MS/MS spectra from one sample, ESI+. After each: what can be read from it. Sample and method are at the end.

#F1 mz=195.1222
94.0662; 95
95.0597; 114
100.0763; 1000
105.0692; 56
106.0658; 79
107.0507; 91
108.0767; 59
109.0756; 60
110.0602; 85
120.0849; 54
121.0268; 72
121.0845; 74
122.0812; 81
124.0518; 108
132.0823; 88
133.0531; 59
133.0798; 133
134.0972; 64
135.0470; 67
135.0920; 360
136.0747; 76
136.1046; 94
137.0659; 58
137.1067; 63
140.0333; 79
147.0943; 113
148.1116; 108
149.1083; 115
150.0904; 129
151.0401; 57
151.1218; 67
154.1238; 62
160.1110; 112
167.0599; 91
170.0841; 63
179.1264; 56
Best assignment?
Small ions: 121.0845 C5H13O3+. RT = 29 s

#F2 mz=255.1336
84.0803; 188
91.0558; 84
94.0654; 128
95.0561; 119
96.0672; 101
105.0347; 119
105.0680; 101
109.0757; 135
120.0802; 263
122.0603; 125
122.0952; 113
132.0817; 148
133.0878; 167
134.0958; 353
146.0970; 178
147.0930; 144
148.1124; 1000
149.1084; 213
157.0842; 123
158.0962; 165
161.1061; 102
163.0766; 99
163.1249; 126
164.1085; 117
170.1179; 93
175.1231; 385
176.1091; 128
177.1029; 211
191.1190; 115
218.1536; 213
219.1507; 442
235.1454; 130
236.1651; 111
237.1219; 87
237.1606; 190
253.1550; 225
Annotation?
Tentative composition C12H19N2O4+. (p = 0.69). RT = 45 s.
Peak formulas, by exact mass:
  237.1219 = C12H17N2O3+ loss of H2O
  191.1190 = C11H15N2O+ loss of CH2O2 + H2O
  177.1029 = C10H13N2O+ loss of C2H6O3
  175.1231 = C11H15N2+ loss of CH4O4
  170.1179 = C9H16NO2+ loss of C3H3NO2
  164.1085 = C10H14NO+ loss of C2H5NO3
  163.0766 = C10H11O2+ loss of C2H8N2O2
  161.1061 = C10H13N2+ loss of C2H6O4
  158.0962 = C11H12N+ loss of CH7NO4
  157.0842 = C8H13O3+ loss of C4H6N2O
  149.1084 = C9H13N2+ loss of C3H6O4
  148.1124 = C10H14N+ loss of C2H5NO4
  147.0930 = C9H11N2+ loss of C3H8O4
  146.0970 = C10H12N+ loss of C2H7NO4
  134.0958 = C9H12N+ loss of C3H7NO4
  132.0817 = C9H10N+ loss of C3H9NO4
  122.0952 = C8H12N+ loss of C4H7NO4
  122.0603 = C7H8NO+ loss of C5H11NO3
  120.0802 = C8H10N+ loss of C4H9NO4
  109.0757 = C6H9N2+ loss of C6H10O4
  105.0680 = C8H9+ loss of C4H10N2O4
  105.0347 = C7H5O+ loss of C5H14N2O3
  94.0654 = C6H8N+ loss of C6H11NO4
  91.0558 = C7H7+ loss of C5H12N2O4
  84.0803 = C5H10N+ loss of C7H9NO4
Ranked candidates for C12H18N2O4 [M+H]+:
  pyrraline, NC(CCCCn1c(C=O)ccc1CO)C(=O)O, p=0.34
  not listed, p=0.66

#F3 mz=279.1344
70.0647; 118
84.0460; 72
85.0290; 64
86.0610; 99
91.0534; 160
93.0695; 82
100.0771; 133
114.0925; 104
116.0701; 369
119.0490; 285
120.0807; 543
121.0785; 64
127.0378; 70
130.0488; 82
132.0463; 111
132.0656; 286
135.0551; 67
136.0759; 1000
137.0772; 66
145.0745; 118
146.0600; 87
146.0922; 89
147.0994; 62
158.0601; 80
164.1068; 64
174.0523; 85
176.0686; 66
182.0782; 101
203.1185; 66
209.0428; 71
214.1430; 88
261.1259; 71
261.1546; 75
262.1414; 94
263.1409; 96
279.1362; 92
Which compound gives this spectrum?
Tentatively tyrosyl-proline, NC(Cc1ccc(O)cc1)C(=O)N1CCCC1C(=O)O or a related isomer (C14H18N2O4, [M+H]+). Likely class: Carboxylic acids and derivatives. (p = 0.56). RT = 35 s.
Peak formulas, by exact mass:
  279.1362 = C14H19N2O4+ precursor
  203.1185 = C12H15N2O+ loss of C2H4O3
  176.0686 = C10H10NO2+ loss of C4H9NO2
  164.1068 = C10H14NO+ loss of C4H5NO3
  158.0601 = C10H8NO+ loss of C4H11NO3
  147.0994 = C7H15O3+ loss of C7H4N2O
  146.0600 = C9H8NO+ loss of C5H11NO3
  145.0745 = C9H9N2+ loss of C5H10O4
  136.0759 = C8H10NO+ loss of C6H9NO3
  135.0551 = C7H7N2O+ loss of C7H12O3
  132.0656 = C5H10NO3+ loss of C9H9NO
  130.0488 = C5H8NO3+ loss of C9H11NO
  127.0378 = C6H7O3+ loss of C8H12N2O
  120.0807 = C8H10N+ loss of C6H9NO4
  119.0490 = C8H7O+ loss of C6H12N2O3
  116.0701 = C5H10NO2+ loss of C9H9NO2
  114.0925 = C6H12NO+ loss of C8H7NO3
  100.0771 = C5H10NO+ loss of C9H9NO3
  93.0695 = C7H9+ loss of C7H10N2O4
  91.0534 = C7H7+ loss of C7H12N2O4
  86.0610 = C4H8NO+ loss of C10H11NO3
  85.0290 = C4H5O2+ loss of C10H14N2O2
  84.0460 = C4H6NO+ loss of C10H13NO3
  70.0647 = C4H8N+
Ranked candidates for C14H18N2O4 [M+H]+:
  tyrosyl-proline, NC(Cc1ccc(O)cc1)C(=O)N1CCCC1C(=O)O, p=0.23
  not listed, p=0.77

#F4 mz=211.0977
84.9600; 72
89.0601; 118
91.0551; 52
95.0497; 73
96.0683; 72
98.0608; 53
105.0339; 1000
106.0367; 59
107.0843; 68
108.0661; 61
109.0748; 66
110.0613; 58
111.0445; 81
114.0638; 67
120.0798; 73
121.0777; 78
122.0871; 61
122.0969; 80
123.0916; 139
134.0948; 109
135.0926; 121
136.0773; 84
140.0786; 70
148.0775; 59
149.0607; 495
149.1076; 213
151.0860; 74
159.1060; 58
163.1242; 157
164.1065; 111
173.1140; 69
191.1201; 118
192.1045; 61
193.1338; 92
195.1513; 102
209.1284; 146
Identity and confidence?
Tentative composition C11H15O4+. (p = 0.58). RT = 39 s.
Peak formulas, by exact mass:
  149.0607 = C9H9O2+ loss of C2H6O2
  111.0445 = C6H7O2+ loss of C5H8O2
  107.0843 = C8H11+ loss of C3H4O4
  105.0339 = C7H5O+ loss of C4H10O3
  95.0497 = C6H7O+ loss of C5H8O3
  91.0551 = C7H7+ loss of C4H8O4
  89.0601 = C4H9O2+ loss of C7H6O2
Ranked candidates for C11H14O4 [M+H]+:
  2-(2-Hydroxyethoxy)ethyl benzoate, O=C(OCCOCCO)c1ccccc1, p=0.31
  not listed, p=0.69

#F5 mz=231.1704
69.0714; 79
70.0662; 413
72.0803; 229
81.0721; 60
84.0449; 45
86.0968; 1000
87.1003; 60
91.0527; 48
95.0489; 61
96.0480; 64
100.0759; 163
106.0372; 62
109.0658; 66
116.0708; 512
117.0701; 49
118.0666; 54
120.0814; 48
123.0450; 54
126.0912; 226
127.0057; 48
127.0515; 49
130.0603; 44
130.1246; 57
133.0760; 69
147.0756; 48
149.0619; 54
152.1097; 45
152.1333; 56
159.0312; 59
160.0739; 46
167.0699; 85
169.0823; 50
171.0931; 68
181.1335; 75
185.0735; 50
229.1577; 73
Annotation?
C11H23N2O3+; most likely C11H22N2O3 as [M+H]+. No structure assigned. (p = 0.82). RT = 48 s.
Peak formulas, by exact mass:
  181.1335 = C10H17N2O+ loss of CH6O2
  147.0756 = C5H11N2O3+ loss of C6H12
  133.0760 = C8H9N2+ loss of C3H14O3
  127.0515 = C5H7N2O2+ loss of C6H16O
  126.0912 = C7H12NO+ loss of C4H11NO2
  123.0450 = C7H7O2+ loss of C4H16N2O
  120.0814 = C8H10N+ loss of C3H13NO3
  118.0666 = C8H8N+ loss of C3H15NO3
  117.0701 = C9H9+ loss of C2H14N2O3
  116.0708 = C5H10NO2+ loss of C6H13NO
  109.0658 = C7H9O+ loss of C4H14N2O2
  100.0759 = C5H10NO+ loss of C6H13NO2
  95.0489 = C6H7O+ loss of C5H16N2O2
  91.0527 = C7H7+ loss of C4H16N2O3
  86.0968 = C5H12N+ loss of C6H11NO3
  84.0449 = C4H6NO+ loss of C7H17NO2
  72.0803 = C4H10N+ loss of C7H13NO3
  70.0662 = C4H8N+ loss of C7H15NO3
  69.0714 = C5H9+ loss of C6H14N2O3

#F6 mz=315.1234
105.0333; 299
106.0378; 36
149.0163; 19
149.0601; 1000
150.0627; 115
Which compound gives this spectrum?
[M+H]+ of C18H18O5; best candidate, uncertain: Diethylene glycol dibenzoate, O=C(OCCOCCOC(=O)c1ccccc1)c1ccccc1. (p = 0.55). RT = 1 s.
Peak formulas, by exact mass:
  149.0601 = C9H9O2+ loss of C9H10O3
  105.0333 = C7H5O+
Ranked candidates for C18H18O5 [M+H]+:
  Diethylene glycol dibenzoate, O=C(OCCOCCOC(=O)c1ccccc1)c1ccccc1, p=0.55
  not listed, p=0.45

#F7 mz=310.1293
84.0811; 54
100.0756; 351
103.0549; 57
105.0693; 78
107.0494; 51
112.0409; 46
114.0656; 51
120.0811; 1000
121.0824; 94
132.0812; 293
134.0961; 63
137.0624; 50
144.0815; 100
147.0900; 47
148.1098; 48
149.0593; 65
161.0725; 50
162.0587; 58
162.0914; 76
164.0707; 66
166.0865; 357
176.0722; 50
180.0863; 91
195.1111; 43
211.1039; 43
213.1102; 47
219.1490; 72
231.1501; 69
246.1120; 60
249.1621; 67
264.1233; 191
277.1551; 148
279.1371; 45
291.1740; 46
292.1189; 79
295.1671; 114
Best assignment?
C15H20NO6+; most likely C15H19NO6 as [M+H]+. No structure assigned. (p = 0.77). RT = 33 s.
Peak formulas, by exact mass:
  292.1189 = C15H18NO5+ loss of H2O
  264.1233 = C14H18NO4+ loss of CH2O2
  246.1120 = C14H16NO3+ loss of CH2O2 + H2O
  213.1102 = C11H17O4+ loss of C4H3NO2
  180.0863 = C6H14NO5+ loss of C9H6O
  176.0722 = C10H10NO2+ loss of C5H10O4
  166.0865 = C9H12NO2+ loss of C6H8O4
  164.0707 = C9H10NO2+ loss of C6H10O4
  162.0914 = C10H12NO+ loss of C5H8O5
  149.0593 = C9H9O2+ loss of C6H11NO4
  144.0815 = C10H10N+ loss of C5H10O6
  134.0961 = C9H12N+ loss of C6H8O6
  132.0812 = C9H10N+ loss of C6H10O6
  120.0811 = C8H10N+ loss of C7H10O6
  112.0409 = C5H6NO2+ loss of C10H14O4
  107.0494 = C7H7O+
  105.0693 = C8H9+
  103.0549 = C8H7+
  100.0756 = C5H10NO+
  84.0811 = C5H10N+

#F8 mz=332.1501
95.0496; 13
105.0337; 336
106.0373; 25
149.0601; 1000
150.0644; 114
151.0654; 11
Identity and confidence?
Likely Diethylene glycol dibenzoate, O=C(OCCOCCOC(=O)c1ccccc1)c1ccccc1 or a close isomer (C18H18O5, [M+NH4]+). Likely class: Benzene and substituted derivatives. (p = 0.89). RT = 9 s.
Peak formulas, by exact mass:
  149.0601 = C9H9O2+ loss of C9H13NO3
  105.0337 = C7H5O+
Ranked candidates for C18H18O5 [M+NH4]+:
  Diethylene glycol dibenzoate, O=C(OCCOCCOC(=O)c1ccccc1)c1ccccc1, p=0.49
  not listed, p=0.51

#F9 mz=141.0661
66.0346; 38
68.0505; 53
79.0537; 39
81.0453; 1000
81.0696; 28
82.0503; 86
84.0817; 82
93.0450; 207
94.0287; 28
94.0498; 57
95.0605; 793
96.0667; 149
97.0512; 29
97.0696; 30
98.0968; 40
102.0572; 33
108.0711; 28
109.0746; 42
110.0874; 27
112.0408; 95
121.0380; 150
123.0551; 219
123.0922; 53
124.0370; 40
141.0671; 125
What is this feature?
[M+H]+ of C6H8N2O2; best candidate, uncertain: imidazole propionate, O=C(O)CCc1c[nH]cn1. (p = 0.68). RT = 21 s.
Peak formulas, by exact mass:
  141.0671 = C6H9N2O2+ precursor
  123.0551 = C6H7N2O+ loss of H2O
  112.0408 = C5H6NO2+ loss of CH3N
  95.0605 = C5H7N2+ loss of CH2O2
  93.0450 = C5H5N2+ loss of CH4O2
  81.0453 = C4H5N2+ loss of C2H4O2
  68.0505 = C4H6N+ loss of C2H3NO2
Ranked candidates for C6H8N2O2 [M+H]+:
  imidazole propionate, O=C(O)CCc1c[nH]cn1, p=0.68
  not listed, p=0.32

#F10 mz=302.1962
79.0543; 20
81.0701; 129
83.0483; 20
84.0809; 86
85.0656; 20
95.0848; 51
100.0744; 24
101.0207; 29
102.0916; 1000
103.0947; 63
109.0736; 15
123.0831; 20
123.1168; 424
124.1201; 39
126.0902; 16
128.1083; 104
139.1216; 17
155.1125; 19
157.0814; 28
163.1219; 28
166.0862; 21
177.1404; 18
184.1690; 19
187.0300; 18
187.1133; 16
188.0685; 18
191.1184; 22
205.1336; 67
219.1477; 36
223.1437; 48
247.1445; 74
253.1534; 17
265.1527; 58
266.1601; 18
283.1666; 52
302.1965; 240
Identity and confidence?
[M+H]+ of C15H27NO5; best candidate, uncertain: CC1(C)CC(OC(=O)CCC(=O)O)CC(C)(C)N1CCO. (p = 0.62). RT = 45 s.
Peak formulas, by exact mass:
  302.1965 = C15H28NO5+ precursor
  128.1083 = C7H14NO+ loss of C8H14O4
  123.1168 = C9H15+ loss of C6H13NO5
  102.0916 = C5H12NO+
  95.0848 = C7H11+
  84.0809 = C5H10N+
  81.0701 = C6H9+
Ranked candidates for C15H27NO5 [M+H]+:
  CC1(C)CC(OC(=O)CCC(=O)O)CC(C)(C)N1CCO, p=0.62
  CC1(C)CC(O)CC(C)(C)N1CCOC(=O)CCC(=O)O, p=0.05
  CCON1C(C)(C)CC(OC(=O)CCC(=O)O)CC1(C)C, p=0.04
  CC(O)N1C(C)(C)CC(OC(=O)CCC(=O)O)CC1(C)C, p=0.03
  not listed, p=0.26

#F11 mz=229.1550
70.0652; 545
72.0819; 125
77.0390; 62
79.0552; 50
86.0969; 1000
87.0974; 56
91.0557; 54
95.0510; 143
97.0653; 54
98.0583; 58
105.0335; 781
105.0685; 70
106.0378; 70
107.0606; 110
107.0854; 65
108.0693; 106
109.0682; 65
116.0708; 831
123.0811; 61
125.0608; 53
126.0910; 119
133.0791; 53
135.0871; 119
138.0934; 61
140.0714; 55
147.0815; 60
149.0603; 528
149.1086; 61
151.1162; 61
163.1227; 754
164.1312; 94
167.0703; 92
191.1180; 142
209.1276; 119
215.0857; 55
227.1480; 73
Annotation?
C11H21N2O3+; most likely C11H20N2O3 as [M+H]+. No structure assigned. (p = 0.76). RT = 50 s.
Peak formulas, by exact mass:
  163.1227 = C10H15N2+ loss of CH6O3
  149.1086 = C9H13N2+ loss of C2H8O3
  147.0815 = C10H11O+ loss of CH10N2O2
  140.0714 = C7H10NO2+ loss of C4H11NO
  126.0910 = C7H12NO+ loss of C4H9NO2
  125.0608 = C7H9O2+ loss of C4H12N2O
  123.0811 = C8H11O+ loss of C3H10N2O2
  116.0708 = C5H10NO2+ loss of C6H11NO
  107.0854 = C8H11+ loss of C3H10N2O3
  107.0606 = C6H7N2+ loss of C5H14O3
  105.0685 = C8H9+ loss of C3H12N2O3
  105.0335 = C7H5O+ loss of C4H16N2O2
  98.0583 = C5H8NO+ loss of C6H13NO2
  97.0653 = C6H9O+ loss of C5H12N2O2
  91.0557 = C7H7+ loss of C4H14N2O3
  86.0969 = C5H12N+ loss of C6H9NO3
  79.0552 = C6H7+ loss of C5H14N2O3
  77.0390 = C6H5+ loss of C5H16N2O3
  72.0819 = C4H10N+ loss of C7H11NO3
  70.0652 = C4H8N+ loss of C7H13NO3
Ranked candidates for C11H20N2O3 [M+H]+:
  Leucylproline, CC(C)CC(N)C(=O)N1CCCC1C(=O)O, p=0.15
  H-Ile-Pro-OH, CCC(C)C(N)C(=O)N1CCCC1C(=O)O, p=0.04
  not listed, p=0.81

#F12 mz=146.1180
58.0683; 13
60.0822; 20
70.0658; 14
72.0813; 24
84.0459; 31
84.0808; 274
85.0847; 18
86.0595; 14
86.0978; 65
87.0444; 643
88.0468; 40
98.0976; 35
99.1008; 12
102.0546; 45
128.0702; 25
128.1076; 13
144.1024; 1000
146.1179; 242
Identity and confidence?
Ion formula C7H16NO2+; adduct and structure open. RT = 16 s

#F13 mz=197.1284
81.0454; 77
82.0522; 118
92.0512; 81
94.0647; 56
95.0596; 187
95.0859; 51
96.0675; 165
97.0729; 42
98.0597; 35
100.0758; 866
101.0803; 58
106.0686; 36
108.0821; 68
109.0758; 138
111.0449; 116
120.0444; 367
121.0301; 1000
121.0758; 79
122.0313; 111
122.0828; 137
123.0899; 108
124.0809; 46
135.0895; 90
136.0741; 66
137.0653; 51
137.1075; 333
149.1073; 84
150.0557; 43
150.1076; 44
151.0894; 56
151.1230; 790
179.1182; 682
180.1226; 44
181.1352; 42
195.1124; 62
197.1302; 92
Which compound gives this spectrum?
C10H17N2O2+; most likely C10H16N2O2 as [M+H]+. No structure assigned. (p = 0.80). RT = 43 s.
Peak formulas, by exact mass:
  197.1302 = C10H17N2O2+ precursor
  179.1182 = C10H15N2O+ loss of H2O
  151.1230 = C9H15N2+ loss of CH2O2
  149.1073 = C9H13N2+ loss of CH4O2
  137.1075 = C8H13N2+ loss of C2H4O2
  136.0741 = C8H10NO+ loss of C2H7NO
  135.0895 = C8H11N2+ loss of C2H6O2
  123.0899 = C7H11N2+ loss of C3H6O2
  121.0758 = C7H9N2+ loss of C3H8O2
  120.0444 = C7H6NO+ loss of C3H11NO
  111.0449 = C6H7O2+ loss of C4H10N2
  109.0758 = C6H9N2+ loss of C4H8O2
  108.0821 = C7H10N+ loss of C3H7NO2
  100.0758 = C5H10NO+ loss of C5H7NO
  95.0859 = C7H11+ loss of C3H6N2O2
  95.0596 = C5H7N2+ loss of C5H10O2
  94.0647 = C6H8N+ loss of C4H9NO2
  92.0512 = C6H6N+ loss of C4H11NO2
  81.0454 = C4H5N2+ loss of C6H12O2

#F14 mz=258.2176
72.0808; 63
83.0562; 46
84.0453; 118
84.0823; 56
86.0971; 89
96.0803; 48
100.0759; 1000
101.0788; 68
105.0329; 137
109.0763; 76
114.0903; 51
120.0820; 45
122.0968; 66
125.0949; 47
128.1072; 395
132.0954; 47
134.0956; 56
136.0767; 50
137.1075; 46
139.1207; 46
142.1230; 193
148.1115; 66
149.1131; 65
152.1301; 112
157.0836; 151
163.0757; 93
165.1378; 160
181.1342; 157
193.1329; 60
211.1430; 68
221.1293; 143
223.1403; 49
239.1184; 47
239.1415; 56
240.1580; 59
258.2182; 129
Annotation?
C13H28N3O2+; most likely C13H27N3O2 as [M+H]+. No structure assigned. A better scan would help confirm this. (p = 0.76). RT = 37 s.
Peak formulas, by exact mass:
  258.2182 = C13H28N3O2+ precursor
  181.1342 = C10H17N2O+ loss of C3H11NO
  165.1378 = C10H17N2+ loss of C3H11NO2
  148.1115 = C10H14N+ loss of C3H14N2O2
  142.1230 = C8H16NO+ loss of C5H12N2O
  137.1075 = C8H13N2+ loss of C5H15NO2
  136.0767 = C8H10NO+ loss of C5H18N2O
  134.0956 = C9H12N+ loss of C4H16N2O2
  128.1072 = C7H14NO+ loss of C6H14N2O
  125.0949 = C8H13O+ loss of C5H15N3O
  122.0968 = C8H12N+ loss of C5H16N2O2
  120.0820 = C8H10N+ loss of C5H18N2O2
  114.0903 = C6H12NO+ loss of C7H16N2O
  109.0763 = C6H9N2+ loss of C7H19NO2
  105.0329 = C7H5O+ loss of C6H23N3O
  100.0759 = C5H10NO+ loss of C8H18N2O
  96.0803 = C6H10N+ loss of C7H18N2O2
  86.0971 = C5H12N+ loss of C8H16N2O2
  84.0823 = C5H10N+ loss of C8H18N2O2
  84.0453 = C4H6NO+ loss of C9H22N2O
  72.0808 = C4H10N+ loss of C9H18N2O2

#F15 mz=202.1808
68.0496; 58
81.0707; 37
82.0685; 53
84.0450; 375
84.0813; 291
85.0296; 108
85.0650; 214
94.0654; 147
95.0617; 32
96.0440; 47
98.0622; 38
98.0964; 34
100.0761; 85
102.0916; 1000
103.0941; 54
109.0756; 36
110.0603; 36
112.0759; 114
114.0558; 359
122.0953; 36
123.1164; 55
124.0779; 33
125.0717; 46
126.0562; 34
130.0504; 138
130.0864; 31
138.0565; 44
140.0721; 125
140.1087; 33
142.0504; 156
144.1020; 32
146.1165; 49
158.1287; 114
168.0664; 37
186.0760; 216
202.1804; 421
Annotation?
Tentatively 4-Hydroxy-1-(2-hydroxyethyl)-2,2,6,6-tetramethylpiperidine, CC1(C)CC(O)CC(C)(C)N1CCO or a related isomer (C11H23NO2, [M+H]+). (p = 0.57). RT = 21 s.
Peak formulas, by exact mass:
  202.1804 = C11H24NO2+ precursor
  146.1165 = C7H16NO2+ loss of C4H8
  123.1164 = C9H15+ loss of C2H9NO2
  102.0916 = C5H12NO+ loss of C6H12O
  100.0761 = C5H10NO+ loss of C6H14O
  94.0654 = C6H8N+ loss of C5H16O2
  85.0650 = C5H9O+ loss of C6H15NO
  85.0296 = C4H5O2+ loss of C7H19N
  84.0813 = C5H10N+ loss of C6H14O2
  84.0450 = C4H6NO+ loss of C7H18O
  68.0496 = C4H6N+ loss of C7H18O2
Ranked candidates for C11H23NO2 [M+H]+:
  4-Hydroxy-1-(2-hydroxyethyl)-2,2,6,6-tetramethylpiperidine, CC1(C)CC(O)CC(C)(C)N1CCO, p=0.45
  not listed, p=0.55

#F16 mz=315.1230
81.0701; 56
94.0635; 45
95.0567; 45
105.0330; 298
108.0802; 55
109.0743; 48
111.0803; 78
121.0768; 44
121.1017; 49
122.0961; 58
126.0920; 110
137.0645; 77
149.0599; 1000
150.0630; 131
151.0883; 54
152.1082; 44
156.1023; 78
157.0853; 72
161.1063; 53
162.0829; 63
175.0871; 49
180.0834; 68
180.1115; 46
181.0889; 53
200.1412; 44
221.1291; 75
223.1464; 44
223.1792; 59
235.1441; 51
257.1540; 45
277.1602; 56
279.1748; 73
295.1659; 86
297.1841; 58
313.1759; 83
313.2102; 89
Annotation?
[M+H]+ of C18H18O5; best candidate, uncertain: Diethylene glycol dibenzoate, O=C(OCCOCCOC(=O)c1ccccc1)c1ccccc1. (p = 0.63). RT = 40 s.
Peak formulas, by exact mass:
  157.0853 = C8H13O3+ loss of C10H6O2
  149.0599 = C9H9O2+ loss of C9H10O3
  121.1017 = C9H13+ loss of C9H6O5
  111.0803 = C7H11O+
  105.0330 = C7H5O+
  81.0701 = C6H9+
Ranked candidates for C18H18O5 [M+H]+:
  Diethylene glycol dibenzoate, O=C(OCCOCCOC(=O)c1ccccc1)c1ccccc1, p=0.63
  not listed, p=0.37

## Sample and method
Species: Homo sapiens
Instrument: impact
Extract: methanol-water (1:1)
Clinical group: healthy
Material: feces
Method: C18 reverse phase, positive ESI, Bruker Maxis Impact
Dataset: SEED Grants - - Fecal
MassIVE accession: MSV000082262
